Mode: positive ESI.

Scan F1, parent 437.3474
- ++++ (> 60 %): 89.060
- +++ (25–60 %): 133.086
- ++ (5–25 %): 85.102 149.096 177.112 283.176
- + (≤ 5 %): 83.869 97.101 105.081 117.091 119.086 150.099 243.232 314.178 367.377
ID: Tentatively CCCCCCCCCCCOCCOCCOCCOCCOCCOCCO or a related isomer (C23H48O7, [M+H]+). It comes off at 6.4 min.
Peaks:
- m/z 85.102 C6H13+
- m/z 89.060 C4H9O2+
- m/z 133.086 C6H13O3+
- m/z 149.096 C10H13O+
- m/z 177.112 C8H17O4+
- m/z 243.232 C15H31O2+ (loss of C8H18O5)
- m/z 283.176 C12H27O7+ (loss of C11H22)
Candidates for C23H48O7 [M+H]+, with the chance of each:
- CCCCCCCCCCCOCCOCCOCCOCCOCCOCCO (0.57)
- other (0.43)

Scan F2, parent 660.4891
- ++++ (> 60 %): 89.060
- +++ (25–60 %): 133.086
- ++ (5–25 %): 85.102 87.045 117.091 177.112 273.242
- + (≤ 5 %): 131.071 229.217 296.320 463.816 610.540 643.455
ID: Tentatively CCCCCCCCCCOCCOCCOCCOCCOCCOCCOCCOCCOCCOCCOCCO or a related isomer (C32H66O12, [M+NH4]+). Likely class: Organooxygen compounds. It comes off at 6.1 min.
Peaks:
- m/z 85.102 C6H13+
- m/z 87.045 C4H7O2+
- m/z 89.060 C4H9O2+
- m/z 117.091 C6H13O2+
- m/z 133.086 C6H13O3+
- m/z 177.112 C8H17O4+
- m/z 229.217 C14H29O2+
- m/z 273.242 C16H33O3+
Candidates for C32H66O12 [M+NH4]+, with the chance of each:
- CCCCCCCCCCOCCOCCOCCOCCOCCOCCOCCOCCOCCOCCOCCO (0.59)
- other (0.41)

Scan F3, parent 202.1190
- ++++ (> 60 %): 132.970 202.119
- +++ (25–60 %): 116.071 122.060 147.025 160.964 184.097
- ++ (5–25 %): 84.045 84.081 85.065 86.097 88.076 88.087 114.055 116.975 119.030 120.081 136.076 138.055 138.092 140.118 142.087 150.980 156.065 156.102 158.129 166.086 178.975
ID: Neutral losses: CO2 to 158.129. Fragments with one fitting formula: 158.129 C7H16N3O+, 156.102 C8H14NO2+, 156.065 C7H10NO3+, 142.087 C7H12NO2+, 138.092 C8H12NO+, 136.076 C8H10NO+, 122.060 C7H8NO+, 120.081 C8H10N+, 116.071 C5H10NO2+, 114.055 C5H8NO2+, 88.087 C3H10N3+, 88.076 C4H10NO+, 85.065 C5H9O+. It comes off at 0.4 min.

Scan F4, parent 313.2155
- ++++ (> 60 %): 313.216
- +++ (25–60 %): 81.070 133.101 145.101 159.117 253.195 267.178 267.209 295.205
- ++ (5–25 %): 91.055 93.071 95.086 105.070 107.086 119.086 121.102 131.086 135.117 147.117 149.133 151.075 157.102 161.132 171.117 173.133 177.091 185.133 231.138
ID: Composition C21H29O2+; not identified further. It comes off at 4.6 min.
Peaks:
- m/z 81.070 C6H9+
- m/z 91.055 C7H7+
- m/z 93.071 C7H9+
- m/z 95.086 C7H11+
- m/z 105.070 C8H9+
- m/z 107.086 C8H11+
- m/z 119.086 C9H11+ (loss of C12H18O2)
- m/z 121.102 C9H13+ (loss of C12H16O2)
- m/z 131.086 C10H11+ (loss of C11H18O2)
- m/z 133.101 C10H13+ (loss of C11H16O2)
- m/z 135.117 C10H15+ (loss of C11H14O2)
- m/z 145.101 C11H13+ (loss of C10H16O2)
- m/z 147.117 C11H15+ (loss of C10H14O2)
- m/z 149.133 C11H17+ (loss of C10H12O2)
- m/z 151.075 C9H11O2+ (loss of C12H18)
- m/z 157.102 C12H13+ (loss of C9H16O2)
- m/z 159.117 C12H15+ (loss of C9H14O2)
- m/z 161.132 C12H17+ (loss of C9H12O2)
- m/z 171.117 C13H15+ (loss of C8H14O2)
- m/z 173.133 C13H17+ (loss of C8H12O2)
- m/z 177.091 C11H13O2+ (loss of C10H16)
- m/z 185.133 C14H17+ (loss of C7H12O2)
- m/z 231.138 C15H19O2+ (loss of C6H10)
- m/z 253.195 C19H25+ (loss of C2H4O2)
- m/z 295.205 C21H27O+ (loss of H2O)
- m/z 313.216 C21H29O2+ precursor

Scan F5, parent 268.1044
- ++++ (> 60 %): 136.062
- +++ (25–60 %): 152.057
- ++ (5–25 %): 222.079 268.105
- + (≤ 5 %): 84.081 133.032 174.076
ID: Tentatively Adenosine, Nc1ncnc2c1ncn2C1OC(CO)C(O)C1O (C10H13N5O4, [M+H]+). It comes off at 0.3 min.
Peaks:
- m/z 136.062 C5H6N5+ (loss of C5H8O4)
- m/z 152.057 C5H6N5O+ (loss of C5H8O3)
- m/z 268.105 C10H14N5O4+ precursor
Candidates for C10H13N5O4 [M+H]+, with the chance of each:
- Adenosine, Nc1ncnc2c1ncn2C1OC(CO)C(O)C1O (0.66)
- other (0.34)

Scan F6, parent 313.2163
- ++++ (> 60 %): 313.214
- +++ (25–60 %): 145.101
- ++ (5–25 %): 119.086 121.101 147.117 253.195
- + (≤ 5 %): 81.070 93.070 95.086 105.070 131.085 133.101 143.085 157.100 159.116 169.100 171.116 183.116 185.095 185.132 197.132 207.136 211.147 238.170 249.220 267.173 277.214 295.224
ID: Neutral losses: C2H4O2 to 253.195. Ranked ion formulas (unconfirmed): C21H29O2+ 0.76. Under C21H29O2+: peaks explained: 253.195 C19H25+, 171.116 C13H15+, 159.116 C12H15+, 147.117 C11H15+, 145.101 C11H13+, 131.085 C10H11+, 121.101 C9H13+, 119.086 C9H11+, 95.086 C7H11+, 81.070 C6H9+. It comes off at 6.2 min.

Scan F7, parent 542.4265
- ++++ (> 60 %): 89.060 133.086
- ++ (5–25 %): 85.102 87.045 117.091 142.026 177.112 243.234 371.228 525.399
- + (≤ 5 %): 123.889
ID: Tentative composition C27H60NO9+. The call may need more than this one scan. It comes off at 6.4 min.
Peaks:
- m/z 85.102 C6H13+
- m/z 87.045 C4H7O2+
- m/z 89.060 C4H9O2+
- m/z 117.091 C6H13O2+
- m/z 133.086 C6H13O3+
- m/z 142.026 C6H6O4+•
- m/z 177.112 C8H17O4+
- m/z 371.228 C16H35O9+ (loss of C11H25N)
- m/z 525.399 C27H57O9+ (loss of NH3)
Candidates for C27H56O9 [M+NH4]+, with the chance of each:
- CCCOC(C)COC(C)COC(C)COC(C)COC(C)COC(C)COC(C)COC(C)CO (0.15)
- CC(O)COC(C)COC(C)COC(C)COC(C)COC(C)COC(C)COC(C)COC(C)C (in silico) (0.11)
- other (0.74)

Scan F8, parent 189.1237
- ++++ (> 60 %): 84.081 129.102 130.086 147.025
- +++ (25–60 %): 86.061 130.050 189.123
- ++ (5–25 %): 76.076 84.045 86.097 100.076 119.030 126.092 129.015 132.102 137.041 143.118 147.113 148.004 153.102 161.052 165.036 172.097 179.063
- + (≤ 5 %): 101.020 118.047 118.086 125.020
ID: Tentatively N-alpha-acetyllysine, CC(=O)NC(CCCCN)C(=O)O (C8H16N2O3, [M+H]+). Likely class: Carboxylic acids and derivatives. It comes off at 0.3 min.
Peaks:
- m/z 76.076 C3H10NO+ (loss of C5H7NO2)
- m/z 84.045 C4H6NO+ (loss of C4H11NO2)
- m/z 84.081 C5H10N+ (loss of C3H7NO3)
- m/z 86.061 C4H8NO+ (loss of C4H9NO2)
- m/z 86.097 C5H12N+ (loss of C3H5NO3)
- m/z 100.076 C5H10NO+ (loss of C3H7NO2)
- m/z 118.086 C5H12NO2+ (loss of C3H5NO)
- m/z 126.092 C7H12NO+ (loss of CH5NO2)
- m/z 129.102 C6H13N2O+ (loss of C2H4O2)
- m/z 130.050 C5H8NO3+ (loss of C3H9N)
- m/z 130.086 C6H12NO2+ (loss of C2H5NO)
- m/z 132.102 C6H14NO2+ (loss of C2H3NO)
- m/z 143.118 C7H15N2O+ (loss of CH2O2)
- m/z 147.113 C6H15N2O2+ (loss of C2H2O)
- m/z 153.102 C8H13N2O+ (loss of 2 H2O)
- m/z 172.097 C8H14NO3+ (loss of NH3)
- m/z 189.123 C8H17N2O3+ precursor
Candidates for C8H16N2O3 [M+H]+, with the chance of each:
- N-alpha-acetyllysine, CC(=O)NC(CCCCN)C(=O)O (0.58)
- other (0.42)

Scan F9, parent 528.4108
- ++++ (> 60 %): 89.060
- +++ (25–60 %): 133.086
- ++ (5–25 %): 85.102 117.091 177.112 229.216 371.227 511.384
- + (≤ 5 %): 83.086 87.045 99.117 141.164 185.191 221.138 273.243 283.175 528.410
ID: Tentatively CCCCCCCCCCOCCOCCOCCOCCOCCOCCOCCOCCO or a related isomer (C26H54O9, [M+NH4]+). It comes off at 6.1 min.
Peaks:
- m/z 85.102 C6H13+
- m/z 87.045 C4H7O2+
- m/z 89.060 C4H9O2+
- m/z 117.091 C6H13O2+
- m/z 133.086 C6H13O3+
- m/z 177.112 C8H17O4+
- m/z 229.216 C14H29O2+
- m/z 273.243 C16H33O3+
- m/z 511.384 C26H55O9+ (loss of NH3)
- m/z 528.410 C26H58NO9+ precursor
Candidates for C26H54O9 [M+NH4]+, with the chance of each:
- CCCCCCCCCCOCCOCCOCCOCCOCCOCCOCCOCCO (0.70)
- other (0.30)

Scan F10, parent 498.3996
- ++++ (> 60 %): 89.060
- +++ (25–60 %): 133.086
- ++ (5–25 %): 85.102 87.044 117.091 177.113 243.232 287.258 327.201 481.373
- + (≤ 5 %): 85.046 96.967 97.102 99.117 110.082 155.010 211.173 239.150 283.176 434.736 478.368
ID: Tentatively CCCCCCCCCCCOCCOCCOCCOCCOCCOCCOCCO or a related isomer (C25H52O8, [M+NH4]+). It comes off at 6.4 min.
Peaks:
- m/z 85.102 C6H13+
- m/z 87.044 C4H7O2+
- m/z 89.060 C4H9O2+
- m/z 99.117 C7H15+
- m/z 117.091 C6H13O2+
- m/z 133.086 C6H13O3+
- m/z 177.113 C8H17O4+
- m/z 243.232 C15H31O2+
- m/z 327.201 C14H31O8+ (loss of C11H25N)
- m/z 481.373 C25H53O8+ (loss of NH3)
Candidates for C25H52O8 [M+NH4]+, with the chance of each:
- CCCCCCCCCCCOCCOCCOCCOCCOCCOCCOCCO (0.55)
- other (0.45)

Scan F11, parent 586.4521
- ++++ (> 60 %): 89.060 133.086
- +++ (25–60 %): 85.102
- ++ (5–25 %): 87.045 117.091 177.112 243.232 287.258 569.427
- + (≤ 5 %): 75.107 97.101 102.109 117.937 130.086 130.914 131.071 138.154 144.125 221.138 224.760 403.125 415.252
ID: Likely CCCCCCCCCCCOCCOCCOCCOCCOCCOCCOCCOCCOCCO or a close isomer (C29H60O10, [M+NH4]+). It comes off at 6.4 min.
Peaks:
- m/z 85.102 C6H13+
- m/z 87.045 C4H7O2+
- m/z 89.060 C4H9O2+
- m/z 97.101 C7H13+
- m/z 117.091 C6H13O2+
- m/z 133.086 C6H13O3+
- m/z 177.112 C8H17O4+
- m/z 221.138 C10H21O5+
- m/z 243.232 C15H31O2+
- m/z 287.258 C17H35O3+
- m/z 569.427 C29H61O10+ (loss of NH3)
Candidates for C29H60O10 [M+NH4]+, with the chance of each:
- CCCCCCCCCCCOCCOCCOCCOCCOCCOCCOCCOCCOCCO (0.70)
- other (0.30)

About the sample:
Species: Mus musculus
Mass spectrometer: Q Exactive
Material: feces
Treatment: normal diet (control)
Time: day 19
Method: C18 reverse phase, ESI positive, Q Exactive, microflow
Extract: methanol-water (4:1)
Health: healthy
Diet phase: returned to normal diet
Study: 09182020 Mouse diet study microflow
Tags: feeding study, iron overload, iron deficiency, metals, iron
